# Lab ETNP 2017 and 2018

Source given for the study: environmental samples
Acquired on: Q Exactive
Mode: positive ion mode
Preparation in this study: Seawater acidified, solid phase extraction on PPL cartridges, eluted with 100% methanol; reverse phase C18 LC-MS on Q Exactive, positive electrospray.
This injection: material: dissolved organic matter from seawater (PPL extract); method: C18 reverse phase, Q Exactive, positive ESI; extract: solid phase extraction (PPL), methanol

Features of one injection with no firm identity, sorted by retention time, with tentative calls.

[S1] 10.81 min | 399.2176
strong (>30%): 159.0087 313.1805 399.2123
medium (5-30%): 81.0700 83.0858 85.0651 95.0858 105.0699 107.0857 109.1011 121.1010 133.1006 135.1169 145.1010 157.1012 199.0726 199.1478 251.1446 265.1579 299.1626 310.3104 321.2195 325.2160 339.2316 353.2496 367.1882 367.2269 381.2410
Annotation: By mass alone: 157.1012 C12H13+, 121.1010 C9H13+, 109.1011 C8H13+, 105.0699 C8H9+, 95.0858 C7H11+, 85.0651 C5H9O+, 83.0858 C6H11+, 81.0700 C6H9+.

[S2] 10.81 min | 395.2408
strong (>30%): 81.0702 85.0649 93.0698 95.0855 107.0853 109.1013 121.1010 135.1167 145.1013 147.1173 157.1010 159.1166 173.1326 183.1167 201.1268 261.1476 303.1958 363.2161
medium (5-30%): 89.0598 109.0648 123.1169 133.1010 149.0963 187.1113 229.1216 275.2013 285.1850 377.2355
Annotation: Likely formula C20H36O6 ([M+Na]+, ion C20H36NaO6+). A better scan would help confirm this.

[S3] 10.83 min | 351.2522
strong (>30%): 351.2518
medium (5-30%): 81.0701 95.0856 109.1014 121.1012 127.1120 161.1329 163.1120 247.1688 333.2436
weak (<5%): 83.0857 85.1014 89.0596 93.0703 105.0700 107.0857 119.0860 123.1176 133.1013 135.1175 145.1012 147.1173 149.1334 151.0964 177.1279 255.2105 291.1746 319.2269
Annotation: Precursor loses CH4O to 319.2269. Likely formula C21H34O4 ([M+H]+, ion C21H35O4+).
